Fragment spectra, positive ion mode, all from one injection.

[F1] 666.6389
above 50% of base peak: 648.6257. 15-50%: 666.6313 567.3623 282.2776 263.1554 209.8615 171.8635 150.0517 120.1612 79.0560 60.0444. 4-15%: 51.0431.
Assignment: Precursor loses H2O to 648.6257. Assigned ions: 648.6257 C42H82NO3+, 282.2776 C18H36NO+, 60.0444 C2H6NO+. Likely formula C42H83NO4 ([M+H]+, ion C42H84NO4+). Class: Sphingolipids.

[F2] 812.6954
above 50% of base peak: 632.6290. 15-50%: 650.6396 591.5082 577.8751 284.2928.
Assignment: Precursor loses C6H10O5 to 650.6396, C6H12O6 to 632.6290. Peaks explained: 650.6396 C42H84NO3+, 632.6290 C42H82NO2+. Probably HexCer 42:1;O2, C48H93NO8, as [M+H]+.

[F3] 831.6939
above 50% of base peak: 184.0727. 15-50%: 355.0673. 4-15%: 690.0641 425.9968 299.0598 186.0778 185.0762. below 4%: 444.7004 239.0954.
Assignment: Likely siloxane background ion.

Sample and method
Organism or sample type: Homo sapiens
Acquired on: Thermo Q Exactive Orbitrap
Extract: butanol-methanol 1:1
Material: prostate cancer cells
Strain: CWR22res
Genotype: THEM6 overexpression
Run details: condition: CWR22res_T6_OE; chromatography: Reversed phase; Acquity CSH C18 (100 x 2.1mm, 1.7um)
Dataset: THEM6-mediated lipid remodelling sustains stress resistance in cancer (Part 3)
